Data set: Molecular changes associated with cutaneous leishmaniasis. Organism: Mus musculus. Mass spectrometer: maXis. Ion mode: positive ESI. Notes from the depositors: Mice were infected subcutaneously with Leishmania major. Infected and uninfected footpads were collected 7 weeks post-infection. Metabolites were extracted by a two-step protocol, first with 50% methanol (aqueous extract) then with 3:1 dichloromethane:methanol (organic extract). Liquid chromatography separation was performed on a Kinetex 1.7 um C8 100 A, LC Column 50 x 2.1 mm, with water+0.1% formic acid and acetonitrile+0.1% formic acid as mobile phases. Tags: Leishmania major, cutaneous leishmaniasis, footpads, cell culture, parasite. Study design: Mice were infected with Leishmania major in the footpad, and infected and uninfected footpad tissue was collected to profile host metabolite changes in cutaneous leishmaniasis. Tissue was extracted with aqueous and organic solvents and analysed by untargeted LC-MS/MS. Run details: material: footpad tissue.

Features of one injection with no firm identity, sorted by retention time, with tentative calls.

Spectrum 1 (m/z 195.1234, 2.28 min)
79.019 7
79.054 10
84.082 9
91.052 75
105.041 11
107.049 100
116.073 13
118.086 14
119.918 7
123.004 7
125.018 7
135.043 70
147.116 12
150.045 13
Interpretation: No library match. Formula: undetermined. Small ions: 118.086 C5H12NO2+, 116.073 C5H10NO2+, 84.082 C5H10N+.

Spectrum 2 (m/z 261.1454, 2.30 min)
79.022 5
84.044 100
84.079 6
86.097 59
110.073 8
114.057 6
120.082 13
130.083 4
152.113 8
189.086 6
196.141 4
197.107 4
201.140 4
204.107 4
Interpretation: Ion C11H21N2O5+, likely [M+H]+ of C11H20N2O5; structure open.
Structure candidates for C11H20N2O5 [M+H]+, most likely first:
- gamma-Glu-Ile, CCC(C)C(NC(=O)CCC(N)C(=O)O)C(=O)O, p=5%
- gamma-Glutamylleucine, CC(C)CC(NC(=O)CCC(N)C(=O)O)C(=O)O, p=5%
- none of these, p=90%
Annotated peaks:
- 189.086: C7H13N2O4+
- 120.082: C8H10N+
- 86.097: C5H12N+
- 84.044: C4H6NO+

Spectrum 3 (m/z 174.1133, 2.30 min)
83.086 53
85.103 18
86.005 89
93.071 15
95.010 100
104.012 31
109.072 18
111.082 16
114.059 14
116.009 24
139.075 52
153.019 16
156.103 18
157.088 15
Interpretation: Best ion formula, uncertain: C8H16NO3+. Much of the strong signal is not assigned to this ion.

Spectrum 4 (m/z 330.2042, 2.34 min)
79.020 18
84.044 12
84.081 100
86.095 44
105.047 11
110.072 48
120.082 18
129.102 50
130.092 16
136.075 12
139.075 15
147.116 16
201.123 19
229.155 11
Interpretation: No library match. Formula: undetermined. Small ions: 86.095 C5H12N+, 84.081 C5H10N+. Possible markers: 86.095 (leucine or isoleucine immonium), 84.081 (lysine or pipecolate immonium).

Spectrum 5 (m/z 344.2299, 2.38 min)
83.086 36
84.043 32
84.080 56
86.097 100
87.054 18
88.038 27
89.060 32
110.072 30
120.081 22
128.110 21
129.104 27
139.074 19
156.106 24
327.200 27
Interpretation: Best ion formula, uncertain: C14H34NO8+. A better scan would help confirm this.
Annotated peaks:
- 327.200: C14H31O8+
- 89.060: C4H9O2+
- 83.086: C6H11+

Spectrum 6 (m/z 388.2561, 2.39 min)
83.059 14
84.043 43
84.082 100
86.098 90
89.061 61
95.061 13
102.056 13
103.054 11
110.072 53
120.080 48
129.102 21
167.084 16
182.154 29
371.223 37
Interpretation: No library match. Formula: undetermined. Small ions: 102.056 C4H8NO2+, 95.061 C5H7N2+, 89.061 C4H9O2+, 86.098 C5H12N+, 84.082 C5H10N+. Possible markers: 89.061 (polyethylene glycol unit), 86.098 (leucine or isoleucine immonium), 84.082 (lysine or pipecolate immonium).

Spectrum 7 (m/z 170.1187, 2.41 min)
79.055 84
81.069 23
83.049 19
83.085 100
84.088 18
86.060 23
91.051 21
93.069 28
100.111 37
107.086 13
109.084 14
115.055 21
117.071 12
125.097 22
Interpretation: Ion C9H16NO2+, likely [M+H]+ of C9H15NO2; structure open.
Structure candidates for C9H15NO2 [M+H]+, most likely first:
- 4-(2-methylpropyl)piperidine-2,6-dione, CC(C)CC1CC(=O)NC(=O)C1, p=5%
- 4-acetyl-3-butylazetidin-2-one, CCCCC1C(=O)NC1C(C)=O, p=4%
- azecane-2,10-dione, O=C1CCCCCCCC(=O)N1, p=3%
- none of these, p=88%
Annotated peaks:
- 125.097: C8H13O+
- 117.071: C9H9+
- 107.086: C8H11+
- 100.111: C6H14N+
- 93.069: C7H9+
- 86.060: C4H8NO+
- 83.085: C6H11+
- 83.049: C5H7O+
- 81.069: C6H9+
- 79.055: C6H7+

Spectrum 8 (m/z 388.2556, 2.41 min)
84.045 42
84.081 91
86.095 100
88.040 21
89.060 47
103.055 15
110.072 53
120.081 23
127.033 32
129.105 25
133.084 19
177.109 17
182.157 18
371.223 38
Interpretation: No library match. Formula: undetermined. Small ions: 89.060 C4H9O2+, 88.040 C3H6NO2+, 86.095 C5H12N+, 84.081 C5H10N+. Possible markers: 89.060 (polyethylene glycol unit), 86.095 (leucine or isoleucine immonium), 84.081 (lysine or pipecolate immonium).
